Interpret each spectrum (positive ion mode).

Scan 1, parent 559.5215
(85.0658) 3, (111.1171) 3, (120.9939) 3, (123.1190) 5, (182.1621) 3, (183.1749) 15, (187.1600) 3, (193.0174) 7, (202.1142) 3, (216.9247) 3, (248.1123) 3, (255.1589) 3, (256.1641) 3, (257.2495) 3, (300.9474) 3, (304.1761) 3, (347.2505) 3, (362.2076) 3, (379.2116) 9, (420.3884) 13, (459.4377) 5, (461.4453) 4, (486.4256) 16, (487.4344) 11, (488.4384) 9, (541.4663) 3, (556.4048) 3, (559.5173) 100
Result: Low-mass fragments fit 111.1171 C8H15+, 85.0658 C5H9O+. Elutes at 489 s.

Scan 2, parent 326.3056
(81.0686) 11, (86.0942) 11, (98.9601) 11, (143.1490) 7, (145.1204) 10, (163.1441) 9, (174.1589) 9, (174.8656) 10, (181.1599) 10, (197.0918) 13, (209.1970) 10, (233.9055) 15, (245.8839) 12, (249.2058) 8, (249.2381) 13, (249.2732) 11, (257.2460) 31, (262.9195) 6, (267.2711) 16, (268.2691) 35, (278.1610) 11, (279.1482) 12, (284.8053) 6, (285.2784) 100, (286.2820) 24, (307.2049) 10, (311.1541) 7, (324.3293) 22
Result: Composition C20H40NO2+; not identified further. Much of the strong signal is not assigned to this ion. Elutes at 489 s.

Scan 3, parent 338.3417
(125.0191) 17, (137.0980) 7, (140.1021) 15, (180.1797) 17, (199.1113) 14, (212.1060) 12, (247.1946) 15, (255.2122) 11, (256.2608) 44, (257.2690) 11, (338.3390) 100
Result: Composition C22H44NO+; not identified further. A better scan would help confirm this. Elutes at 490 s.

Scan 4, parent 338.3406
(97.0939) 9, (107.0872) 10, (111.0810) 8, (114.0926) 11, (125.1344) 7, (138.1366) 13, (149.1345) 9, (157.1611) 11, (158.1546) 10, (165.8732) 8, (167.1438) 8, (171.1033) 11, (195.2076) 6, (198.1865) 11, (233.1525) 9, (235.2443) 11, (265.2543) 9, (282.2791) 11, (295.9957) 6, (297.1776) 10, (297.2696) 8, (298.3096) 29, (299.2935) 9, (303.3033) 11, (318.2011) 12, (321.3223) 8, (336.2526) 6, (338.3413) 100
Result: Best ion formula, uncertain: C22H44NO+. A better scan would help confirm this. Elutes at 492 s.

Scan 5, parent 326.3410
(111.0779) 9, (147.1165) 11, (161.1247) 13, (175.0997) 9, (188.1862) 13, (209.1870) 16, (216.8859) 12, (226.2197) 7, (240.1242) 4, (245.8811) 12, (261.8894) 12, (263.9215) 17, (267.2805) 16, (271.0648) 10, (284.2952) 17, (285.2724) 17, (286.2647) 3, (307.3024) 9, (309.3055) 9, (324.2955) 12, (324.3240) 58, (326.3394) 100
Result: Tentative formulas, best first: C21H44NO+, score 0.10. Elutes at 496 s.

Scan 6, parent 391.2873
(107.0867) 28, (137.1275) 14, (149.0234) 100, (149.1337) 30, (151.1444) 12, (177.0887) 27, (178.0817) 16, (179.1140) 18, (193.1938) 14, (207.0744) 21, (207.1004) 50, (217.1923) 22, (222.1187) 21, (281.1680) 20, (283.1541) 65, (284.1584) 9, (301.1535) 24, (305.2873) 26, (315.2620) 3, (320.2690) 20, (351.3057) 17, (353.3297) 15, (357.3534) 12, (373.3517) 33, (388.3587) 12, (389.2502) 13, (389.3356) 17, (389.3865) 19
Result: Composition C24H39O4+; not identified further. A better scan would help confirm this. Much of the strong signal is not assigned to this ion. Elutes at 496 s.

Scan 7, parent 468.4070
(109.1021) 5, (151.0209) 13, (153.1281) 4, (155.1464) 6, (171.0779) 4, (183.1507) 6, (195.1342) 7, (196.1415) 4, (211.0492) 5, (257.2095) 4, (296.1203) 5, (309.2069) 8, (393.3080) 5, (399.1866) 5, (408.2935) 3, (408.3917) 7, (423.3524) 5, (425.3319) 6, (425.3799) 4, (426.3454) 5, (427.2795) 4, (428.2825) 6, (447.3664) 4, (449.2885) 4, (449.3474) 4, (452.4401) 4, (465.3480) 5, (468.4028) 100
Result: Best ion formula, uncertain: C28H54NO4+. A better scan would help confirm this. Elutes at 502 s.

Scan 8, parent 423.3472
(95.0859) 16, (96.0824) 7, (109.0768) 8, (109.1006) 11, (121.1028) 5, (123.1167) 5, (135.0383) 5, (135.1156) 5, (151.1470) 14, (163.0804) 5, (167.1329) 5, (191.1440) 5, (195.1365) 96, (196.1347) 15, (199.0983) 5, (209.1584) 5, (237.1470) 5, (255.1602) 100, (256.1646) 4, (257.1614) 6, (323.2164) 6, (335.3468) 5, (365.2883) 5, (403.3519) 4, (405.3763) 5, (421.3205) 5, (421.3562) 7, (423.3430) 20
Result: Best ion formula, uncertain: C26H47O4+. Elutes at 503 s.
Assigned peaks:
m/z 95.0859 C7H11+
m/z 109.1006 C8H13+
m/z 123.1167 C9H15+
m/z 135.1156 C10H15+
m/z 151.1470 C11H19+
m/z 191.1440 C13H19O+
m/z 195.1365 C12H19O2+
m/z 237.1470 C14H21O3+
m/z 255.1602 C14H23O4+
m/z 423.3430 C26H47O4+ precursor

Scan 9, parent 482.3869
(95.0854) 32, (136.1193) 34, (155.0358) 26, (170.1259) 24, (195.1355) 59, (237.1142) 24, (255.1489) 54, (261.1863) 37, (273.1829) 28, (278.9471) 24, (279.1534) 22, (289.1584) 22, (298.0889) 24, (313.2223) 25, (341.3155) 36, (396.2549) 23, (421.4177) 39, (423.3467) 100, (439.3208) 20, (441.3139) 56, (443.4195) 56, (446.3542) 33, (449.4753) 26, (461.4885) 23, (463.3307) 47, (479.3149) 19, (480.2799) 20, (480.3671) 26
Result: Best ion formula, uncertain: C28H52NO5+. A better scan would help confirm this. Much of the strong signal is not assigned to this ion. Elutes at 505 s.

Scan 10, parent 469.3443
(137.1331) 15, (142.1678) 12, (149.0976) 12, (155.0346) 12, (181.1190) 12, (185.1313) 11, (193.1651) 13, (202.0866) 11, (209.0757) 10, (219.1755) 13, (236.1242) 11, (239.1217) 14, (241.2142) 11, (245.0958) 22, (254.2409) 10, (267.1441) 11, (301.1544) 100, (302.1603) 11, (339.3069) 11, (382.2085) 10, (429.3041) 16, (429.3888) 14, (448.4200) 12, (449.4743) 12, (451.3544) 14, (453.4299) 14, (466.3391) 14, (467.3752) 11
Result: Best ion formula, uncertain: C27H50O4P+. A better scan would help confirm this. Elutes at 511 s.

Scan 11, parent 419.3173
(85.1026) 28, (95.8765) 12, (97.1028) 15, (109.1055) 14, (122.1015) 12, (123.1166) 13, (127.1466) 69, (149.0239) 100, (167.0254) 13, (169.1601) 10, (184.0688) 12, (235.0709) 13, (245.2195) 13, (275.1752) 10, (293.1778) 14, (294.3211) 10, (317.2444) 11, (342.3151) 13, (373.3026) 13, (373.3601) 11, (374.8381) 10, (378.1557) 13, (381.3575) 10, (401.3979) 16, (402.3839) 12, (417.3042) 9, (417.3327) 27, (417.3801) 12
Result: Best ion formula, uncertain: C26H43O4+. Much of the strong signal is not assigned to this ion. Elutes at 512 s.

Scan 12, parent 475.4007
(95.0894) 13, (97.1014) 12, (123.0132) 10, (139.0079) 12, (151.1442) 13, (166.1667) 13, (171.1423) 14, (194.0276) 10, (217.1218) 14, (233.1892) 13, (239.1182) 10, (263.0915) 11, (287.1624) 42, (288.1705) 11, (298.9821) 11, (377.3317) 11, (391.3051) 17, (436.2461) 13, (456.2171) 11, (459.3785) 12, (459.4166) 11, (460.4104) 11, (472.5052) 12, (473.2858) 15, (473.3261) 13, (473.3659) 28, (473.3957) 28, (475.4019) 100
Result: Low-mass fragments fit 97.1014 C7H13+. Elutes at 512 s.

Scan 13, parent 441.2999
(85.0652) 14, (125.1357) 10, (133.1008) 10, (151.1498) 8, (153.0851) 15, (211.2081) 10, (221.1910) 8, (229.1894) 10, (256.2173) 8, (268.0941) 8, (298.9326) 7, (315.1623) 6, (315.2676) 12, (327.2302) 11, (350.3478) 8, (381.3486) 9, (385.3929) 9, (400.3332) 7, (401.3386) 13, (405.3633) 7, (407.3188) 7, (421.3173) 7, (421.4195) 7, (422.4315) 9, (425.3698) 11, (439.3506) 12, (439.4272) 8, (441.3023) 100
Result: Low-mass fragments fit 133.1008 C10H13+, 85.0652 C5H9O+. Elutes at 513 s.

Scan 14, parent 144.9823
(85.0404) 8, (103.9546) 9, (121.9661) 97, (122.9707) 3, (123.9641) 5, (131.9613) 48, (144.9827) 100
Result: Best ion formula, uncertain: C2H7ClO3P+. A better scan would help confirm this. Much of the strong signal is not assigned to this ion. Elutes at 514 s.

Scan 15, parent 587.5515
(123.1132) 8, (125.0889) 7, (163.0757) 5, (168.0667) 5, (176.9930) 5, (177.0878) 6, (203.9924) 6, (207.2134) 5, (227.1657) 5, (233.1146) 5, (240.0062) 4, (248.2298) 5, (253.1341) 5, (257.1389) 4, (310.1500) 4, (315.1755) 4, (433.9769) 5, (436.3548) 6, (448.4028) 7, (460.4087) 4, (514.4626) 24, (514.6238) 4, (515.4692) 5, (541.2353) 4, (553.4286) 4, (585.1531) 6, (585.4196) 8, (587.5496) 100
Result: Composition C36H72N2NaO2+; not identified further. This ion alone may not settle the call. Elutes at 514 s.

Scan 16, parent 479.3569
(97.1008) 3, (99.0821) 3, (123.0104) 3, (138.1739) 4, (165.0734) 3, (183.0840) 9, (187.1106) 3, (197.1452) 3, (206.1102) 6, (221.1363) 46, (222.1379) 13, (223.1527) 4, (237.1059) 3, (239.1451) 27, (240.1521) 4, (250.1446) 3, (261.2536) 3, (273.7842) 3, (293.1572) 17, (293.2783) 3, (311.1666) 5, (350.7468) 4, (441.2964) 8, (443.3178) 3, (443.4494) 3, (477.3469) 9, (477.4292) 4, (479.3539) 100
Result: Low-mass fragments fit 97.1008 C7H13+. Elutes at 515 s.

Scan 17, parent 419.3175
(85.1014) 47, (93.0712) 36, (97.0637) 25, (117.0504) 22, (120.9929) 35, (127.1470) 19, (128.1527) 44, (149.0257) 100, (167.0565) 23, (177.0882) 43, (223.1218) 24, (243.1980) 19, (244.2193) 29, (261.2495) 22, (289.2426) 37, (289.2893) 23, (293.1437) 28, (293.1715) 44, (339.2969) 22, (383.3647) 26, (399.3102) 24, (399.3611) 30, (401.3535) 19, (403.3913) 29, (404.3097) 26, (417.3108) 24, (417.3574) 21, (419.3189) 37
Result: Best ion formula, uncertain: C26H43O4+. Much of the strong signal is not assigned to this ion. Elutes at 516 s.

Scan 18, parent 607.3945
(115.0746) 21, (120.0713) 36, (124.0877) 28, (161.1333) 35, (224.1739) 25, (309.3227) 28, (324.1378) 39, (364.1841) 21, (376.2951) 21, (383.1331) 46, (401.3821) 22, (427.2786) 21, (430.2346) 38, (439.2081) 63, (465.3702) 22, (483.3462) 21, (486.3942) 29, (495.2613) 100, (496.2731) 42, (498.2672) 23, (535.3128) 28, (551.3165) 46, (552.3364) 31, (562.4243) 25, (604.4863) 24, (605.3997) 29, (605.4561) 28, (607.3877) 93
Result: Best ion formula, uncertain: C38H56O4P+. A better scan would help confirm this. Much of the strong signal is not assigned to this ion. Elutes at 516 s.

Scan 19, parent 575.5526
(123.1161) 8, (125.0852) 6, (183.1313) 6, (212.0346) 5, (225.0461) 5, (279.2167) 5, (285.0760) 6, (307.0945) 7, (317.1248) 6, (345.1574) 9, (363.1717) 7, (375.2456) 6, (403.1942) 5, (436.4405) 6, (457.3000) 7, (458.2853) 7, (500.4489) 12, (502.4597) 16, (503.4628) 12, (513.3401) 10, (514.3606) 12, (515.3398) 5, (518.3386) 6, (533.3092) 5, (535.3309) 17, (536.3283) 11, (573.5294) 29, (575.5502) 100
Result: Low-mass fragments fit 123.1161 C9H15+. Elutes at 518 s.

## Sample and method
Sample origin: Homo sapiens
MS platform: maXis
Sample: dentition stage: Mixed; method: C18 reverse phase, ESI positive, maXis; extract: methanol-water (4:1); material: saliva; clinical group: severe dental caries
Dataset: Children Saliva
Tags: Saliva Childhood Caries Health
Accession: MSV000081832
